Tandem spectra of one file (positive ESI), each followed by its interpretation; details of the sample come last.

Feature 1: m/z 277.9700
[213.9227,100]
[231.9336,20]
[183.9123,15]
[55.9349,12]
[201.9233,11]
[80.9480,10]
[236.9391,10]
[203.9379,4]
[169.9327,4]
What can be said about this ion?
Reads as inorganic or metal-containing ion. tR 7.7 min.

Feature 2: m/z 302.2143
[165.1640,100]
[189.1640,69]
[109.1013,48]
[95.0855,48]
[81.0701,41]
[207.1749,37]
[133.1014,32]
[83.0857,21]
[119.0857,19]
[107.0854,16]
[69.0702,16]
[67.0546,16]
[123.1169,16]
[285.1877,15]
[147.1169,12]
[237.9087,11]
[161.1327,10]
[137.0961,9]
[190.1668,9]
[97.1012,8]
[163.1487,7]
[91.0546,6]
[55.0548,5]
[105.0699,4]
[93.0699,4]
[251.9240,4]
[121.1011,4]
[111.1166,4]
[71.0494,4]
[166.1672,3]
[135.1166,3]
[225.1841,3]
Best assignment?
Best ion formula, uncertain: C16H32NO2S+. tR 7.8 min.
Fragment ions: 285.1877 C16H29O2S+ (loss of NH3); 207.1749 C14H23O+ (loss of C2H9NOS); 189.1640 C14H21+ (loss of C2H11NO2S); 165.1640 C12H21+ (loss of C4H11NO2S); 163.1487 C12H19+ (loss of C4H13NO2S); 161.1327 C12H17+ (loss of C4H15NO2S); 147.1169 C11H15+ (loss of C5H17NO2S); 137.0961 C9H13O+ (loss of C7H19NOS); 133.1014 C10H13+ (loss of C6H19NO2S); 123.1169 C9H15+ (loss of C7H17NO2S); 119.0857 C9H11+ (loss of C7H21NO2S); 109.1013 C8H13+ (loss of C8H19NO2S); 107.0854 C8H11+ (loss of C8H21NO2S); 105.0699 C8H9+ (loss of C8H23NO2S); 97.1012 C7H13+; 95.0855 C7H11+; 93.0699 C7H9+; 91.0546 C7H7+; 83.0857 C6H11+; 81.0701 C6H9+; 69.0702 C5H9+; 67.0546 C5H7+; 55.0548 C4H7+

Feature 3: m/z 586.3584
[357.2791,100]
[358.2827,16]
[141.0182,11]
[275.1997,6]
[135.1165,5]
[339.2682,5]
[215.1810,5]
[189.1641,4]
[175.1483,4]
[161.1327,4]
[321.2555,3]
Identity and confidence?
Tentatively chenodeoxycholoyl-24-O-(beta-glucuronate), CC(CCC(=O)OC1OC(C(=O)O)C(O)C(O)C1O)C1CCC2C3C(O)CC4CC(O)CCC4(C)C3CCC12C or a related isomer (C30H48O10, [M+NH4]+). Class: Steroids and steroid derivatives. tR 7.9 min.
Fragment ions: 357.2791 C24H37O2+; 275.1997 C18H27O2+; 189.1641 C14H21+; 141.0182 C6H5O4+; 135.1165 C10H15+
Ranked candidates for C30H48O10 [M+NH4]+: chenodeoxycholoyl-24-O-(beta-glucuronate), CC(CCC(=O)OC1OC(C(=O)O)C(O)C(O)C1O)C1CCC2C3C(O)CC4CC(O)CCC4(C)C3CCC12C: 0.24; hyodeoxycholate 6-O-(beta-glucuronate), CC(CCC(=O)O)C1CCC2C3CC(OC4OC(C(=O)O)C(O)C(O)C4O)C4CC(O)CCC4(C)C3CCC12C: 0.09; CC(CCC(=O)O)C1CCC2C3C(O)CC4CC(OC5OC(C(=O)O)C(O)C(O)C5O)CCC4(C)C3CCC12C: 0.07; deoxycholic acid 3-glucuronide, CC(CCC(=O)O)C1CCC2C3CCC4CC(OC5OC(C(=O)O)C(O)C(O)C5O)CCC4(C)C3CC(O)C12C: 0.05; deoxycholoyl-24-O-(beta-glucuronate), CC(CCC(=O)OC1OC(C(=O)O)C(O)C(O)C1O)C1CCC2C3CCC4CC(O)CCC4(C)C3CC(O)C12C: 0.04; none of these: 0.51

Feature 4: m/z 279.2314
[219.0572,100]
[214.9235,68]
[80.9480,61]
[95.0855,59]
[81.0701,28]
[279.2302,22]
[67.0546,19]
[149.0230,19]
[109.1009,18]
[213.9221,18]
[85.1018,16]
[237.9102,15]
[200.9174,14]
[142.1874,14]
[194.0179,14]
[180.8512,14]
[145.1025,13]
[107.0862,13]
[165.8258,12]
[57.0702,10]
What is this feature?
Composition C18H31O2+; not identified further. This scan alone may not settle the call. tR 7.9 min.

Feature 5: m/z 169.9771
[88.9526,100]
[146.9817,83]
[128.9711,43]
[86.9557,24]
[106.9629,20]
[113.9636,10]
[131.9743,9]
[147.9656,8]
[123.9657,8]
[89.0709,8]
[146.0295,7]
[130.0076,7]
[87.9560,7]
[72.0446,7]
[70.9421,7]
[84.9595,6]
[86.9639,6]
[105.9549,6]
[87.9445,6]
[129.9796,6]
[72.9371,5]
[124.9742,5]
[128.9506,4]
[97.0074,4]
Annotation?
Reads as inorganic or metal-containing ion. tR 8.0 min.

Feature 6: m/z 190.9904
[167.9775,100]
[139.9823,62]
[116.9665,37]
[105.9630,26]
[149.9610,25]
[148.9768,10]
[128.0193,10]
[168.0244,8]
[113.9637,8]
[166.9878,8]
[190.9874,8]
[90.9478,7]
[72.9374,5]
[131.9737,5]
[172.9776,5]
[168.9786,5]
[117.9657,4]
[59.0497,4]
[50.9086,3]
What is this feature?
Reads as inorganic or metal-containing ion. tR 8.0 min.

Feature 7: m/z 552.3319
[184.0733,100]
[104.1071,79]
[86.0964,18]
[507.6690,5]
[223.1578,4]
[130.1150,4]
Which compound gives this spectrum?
A weak lead: LPC 18:2;O2, C26H50NO9P, [M+H]+. tR 8.1 min.
Fragment ions: 184.0733 C5H15NO4P+; 104.1071 C5H14NO+; 86.0964 C5H12N+

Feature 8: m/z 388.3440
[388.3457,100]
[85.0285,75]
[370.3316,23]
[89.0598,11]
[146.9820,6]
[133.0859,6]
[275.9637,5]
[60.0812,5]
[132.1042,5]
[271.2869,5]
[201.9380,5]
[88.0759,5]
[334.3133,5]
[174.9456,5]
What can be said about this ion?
Tentative formulas, best first: C22H46NO4+, score 0.79. The first would be C22H45NO4 as [M+H]+. Assuming C22H46NO4+: fragments: 370.3316 C22H44NO3+, 88.0759 C4H10NO+, 85.0285 C4H5O2+, 60.0812 C3H10N+. tR 8.1 min.

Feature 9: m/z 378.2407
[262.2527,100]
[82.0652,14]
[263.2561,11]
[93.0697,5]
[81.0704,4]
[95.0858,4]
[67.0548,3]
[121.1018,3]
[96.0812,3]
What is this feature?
Composition C18H37NO5P+; not identified further. tR 8.1 min.

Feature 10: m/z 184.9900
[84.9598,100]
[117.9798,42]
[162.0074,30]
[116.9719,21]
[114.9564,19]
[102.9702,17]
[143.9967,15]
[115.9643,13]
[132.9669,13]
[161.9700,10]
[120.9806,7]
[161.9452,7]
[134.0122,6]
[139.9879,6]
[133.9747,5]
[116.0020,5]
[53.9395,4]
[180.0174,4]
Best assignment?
Reads as inorganic or metal-containing ion. tR 8.2 min.

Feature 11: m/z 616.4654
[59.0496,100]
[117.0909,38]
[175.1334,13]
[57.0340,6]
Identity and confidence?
[M+NH4]+ of C30H62O11, probably PPG (10), CC(O)COC(C)COC(C)COC(C)COC(C)COC(C)COC(C)COC(C)COC(C)COC(C)CO. Class: Organooxygen compounds. tR 8.2 min.
Fragment ions: 175.1334 C9H19O3+; 117.0909 C6H13O2+; 59.0496 C3H7O+; 57.0340 C3H5O+
Ranked candidates for C30H62O11 [M+NH4]+: PPG (10), CC(O)COC(C)COC(C)COC(C)COC(C)COC(C)COC(C)COC(C)COC(C)COC(C)CO: 0.81; CC(O)COC(C)COC(C)COC(C)COC(C)COCC(C)OCC(C)OCC(C)OCC(C)OCC(C)O: 0.06; none of these: 0.13

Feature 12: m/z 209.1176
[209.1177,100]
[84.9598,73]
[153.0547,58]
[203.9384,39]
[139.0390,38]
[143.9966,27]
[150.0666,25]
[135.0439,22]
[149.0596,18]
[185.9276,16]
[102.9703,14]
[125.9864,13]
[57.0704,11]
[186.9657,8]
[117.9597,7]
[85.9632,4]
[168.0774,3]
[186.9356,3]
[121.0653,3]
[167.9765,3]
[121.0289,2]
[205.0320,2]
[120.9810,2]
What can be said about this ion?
Best ion formula, uncertain: C12H17O3+. May be an in-source fragment. tR 8.3 min.

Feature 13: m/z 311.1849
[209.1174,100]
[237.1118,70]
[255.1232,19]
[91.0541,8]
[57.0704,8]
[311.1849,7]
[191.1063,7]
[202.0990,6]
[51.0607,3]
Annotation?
C17H27O5+; most likely C17H26O5 as [M+H]+. No structure assigned. tR 8.3 min.
Fragment ions: 311.1849 C17H27O5+ (precursor); 255.1232 C13H19O5+ (loss of C4H8); 237.1118 C13H17O4+ (loss of C4H10O); 209.1174 C12H17O3+ (loss of C5H10O2); 191.1063 C12H15O2+ (loss of C5H12O3); 91.0541 C7H7+; 57.0704 C4H9+

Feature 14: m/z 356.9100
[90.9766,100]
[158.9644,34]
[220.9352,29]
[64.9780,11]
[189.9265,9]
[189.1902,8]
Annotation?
Reads as inorganic or metal-containing ion. tR 8.4 min.

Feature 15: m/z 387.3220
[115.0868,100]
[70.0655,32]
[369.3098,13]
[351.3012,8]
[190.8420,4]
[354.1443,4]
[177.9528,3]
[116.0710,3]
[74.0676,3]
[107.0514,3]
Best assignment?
Tentatively 3-hydroxyhexadecanoyl ornithine, CCCCCCCCCCCCCC(O)CC(=O)NC(CCCN)C(=O)O or a related isomer (C21H42N2O4, [M+H]+). tR 8.4 min.
Fragment ions: 369.3098 C21H41N2O3+ (loss of H2O); 351.3012 C21H39N2O2+ (loss of 2 H2O); 115.0868 C5H11N2O+; 70.0655 C4H8N+
Ranked candidates for C21H42N2O4 [M+H]+: 3-hydroxyhexadecanoyl ornithine, CCCCCCCCCCCCCC(O)CC(=O)NC(CCCN)C(=O)O: 0.56; none of these: 0.44

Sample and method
Mass spectrometer: Q-Exactive plus
Dose: 0.25 relative concentration
Run type: standard
Method: MS1 resolution 17K, TOP8
Material: NIST standard mixture
Title: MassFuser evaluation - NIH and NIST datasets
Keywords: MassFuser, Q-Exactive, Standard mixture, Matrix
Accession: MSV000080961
